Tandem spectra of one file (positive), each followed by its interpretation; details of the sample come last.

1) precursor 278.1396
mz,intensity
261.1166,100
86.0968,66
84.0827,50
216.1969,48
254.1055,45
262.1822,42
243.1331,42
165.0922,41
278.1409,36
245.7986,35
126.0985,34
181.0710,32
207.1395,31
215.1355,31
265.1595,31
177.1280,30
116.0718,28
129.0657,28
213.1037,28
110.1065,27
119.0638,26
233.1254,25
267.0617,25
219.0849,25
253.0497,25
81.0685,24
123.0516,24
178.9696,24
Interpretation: Low-mass fragments fit 86.0968 C5H12N+. Often a marker: 86.0968 (leucine or isoleucine immonium); isomers are possible. RT = 2.5 min

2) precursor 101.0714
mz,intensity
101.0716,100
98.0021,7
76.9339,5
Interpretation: Best ion formula, uncertain: C4H9N2O+. A better scan would help confirm this. RT = 12.4 min

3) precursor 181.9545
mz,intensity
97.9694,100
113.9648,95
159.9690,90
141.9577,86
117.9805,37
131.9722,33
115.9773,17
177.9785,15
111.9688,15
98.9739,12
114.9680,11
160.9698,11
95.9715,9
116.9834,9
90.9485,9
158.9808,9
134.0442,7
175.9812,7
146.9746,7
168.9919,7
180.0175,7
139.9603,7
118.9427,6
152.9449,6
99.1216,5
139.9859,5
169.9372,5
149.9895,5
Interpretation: Likely inorganic or metal-containing ion. RT = 15.0 min

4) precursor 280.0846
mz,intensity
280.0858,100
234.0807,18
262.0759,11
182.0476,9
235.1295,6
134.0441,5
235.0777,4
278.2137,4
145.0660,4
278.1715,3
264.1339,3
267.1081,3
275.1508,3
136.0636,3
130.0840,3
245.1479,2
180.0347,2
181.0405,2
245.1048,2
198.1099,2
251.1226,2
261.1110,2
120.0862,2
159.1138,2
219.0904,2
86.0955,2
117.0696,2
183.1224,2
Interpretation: Precursor loses CH2O2 to 234.0807. Low-mass fragments fit 117.0696 C9H9+, 86.0955 C5H12N+. RT = 3.0 min

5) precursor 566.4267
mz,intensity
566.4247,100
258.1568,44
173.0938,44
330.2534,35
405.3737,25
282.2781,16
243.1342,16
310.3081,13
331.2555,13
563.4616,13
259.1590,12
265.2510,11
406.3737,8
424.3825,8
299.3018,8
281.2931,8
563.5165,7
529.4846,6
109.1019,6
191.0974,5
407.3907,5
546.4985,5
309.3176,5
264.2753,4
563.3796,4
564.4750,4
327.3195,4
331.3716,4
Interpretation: Low-mass fragments fit 109.1019 C8H13+. RT = 13.3 min

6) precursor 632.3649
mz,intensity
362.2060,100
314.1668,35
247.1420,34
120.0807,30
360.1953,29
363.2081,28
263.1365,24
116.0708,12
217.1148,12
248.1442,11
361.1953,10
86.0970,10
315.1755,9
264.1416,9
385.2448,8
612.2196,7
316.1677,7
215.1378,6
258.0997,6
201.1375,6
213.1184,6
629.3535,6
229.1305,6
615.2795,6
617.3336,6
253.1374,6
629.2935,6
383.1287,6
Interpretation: Low-mass fragments fit 116.0708 C5H10NO2+, 86.0970 C5H12N+. RT = 2.5 min

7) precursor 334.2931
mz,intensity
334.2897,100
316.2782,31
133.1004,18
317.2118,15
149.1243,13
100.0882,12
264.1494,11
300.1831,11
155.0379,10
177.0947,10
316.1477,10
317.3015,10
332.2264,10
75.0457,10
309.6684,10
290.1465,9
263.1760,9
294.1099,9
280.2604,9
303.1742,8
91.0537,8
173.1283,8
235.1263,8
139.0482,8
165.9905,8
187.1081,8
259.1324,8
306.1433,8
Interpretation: Best ion formula, uncertain: C18H40NO4+. A better scan would help confirm this. RT = 6.0 min

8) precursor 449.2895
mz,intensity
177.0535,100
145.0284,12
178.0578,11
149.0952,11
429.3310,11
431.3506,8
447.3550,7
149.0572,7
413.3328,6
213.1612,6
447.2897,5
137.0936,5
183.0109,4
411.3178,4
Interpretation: Best ion formula, uncertain: C26H41O6+. Class: Cinnamic acids and derivatives. RT = 9.1 min.
Fragment ions: m/z 213.1612 C16H21+; m/z 177.0535 C10H9O3+; m/z 149.0952 C10H13O+; m/z 149.0572 C9H9O2+; m/z 145.0284 C9H5O2+; m/z 137.0936 C9H13O+
Ranked candidates for C26H40O6 [M+H]+: 16-feruloyloxypalmitic acid, COc1cc(C=CC(=O)OCCCCCCCCCCCCCCCC(=O)O)ccc1O: 38%; something else: 62%

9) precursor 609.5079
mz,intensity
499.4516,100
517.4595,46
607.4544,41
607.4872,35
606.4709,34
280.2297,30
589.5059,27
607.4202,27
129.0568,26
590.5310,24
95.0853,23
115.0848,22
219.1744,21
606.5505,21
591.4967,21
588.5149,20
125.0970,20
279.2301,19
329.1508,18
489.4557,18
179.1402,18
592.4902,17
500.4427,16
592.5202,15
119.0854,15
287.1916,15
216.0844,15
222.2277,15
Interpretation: Precursor loses H2O to 591.4967. Low-mass fragments fit 125.0970 C8H13O+, 119.0854 C9H11+, 115.0848 C5H11N2O+, 95.0853 C7H11+. RT = 12.5 min

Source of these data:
Source: Mus musculus
Acquired on: maXis
Study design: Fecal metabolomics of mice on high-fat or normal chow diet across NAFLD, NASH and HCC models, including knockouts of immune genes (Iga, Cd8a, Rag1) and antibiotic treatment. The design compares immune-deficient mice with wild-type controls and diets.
Extract: ethanol-water (9:1)
Antibiotics: none
Material: feces
Time: 5 months
Method: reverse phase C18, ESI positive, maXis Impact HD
Genotype: Iga knockout
Treatment: high-fat diet
Health: FVB, NASH driven HCC, no IgA
Strain: FVB
Title: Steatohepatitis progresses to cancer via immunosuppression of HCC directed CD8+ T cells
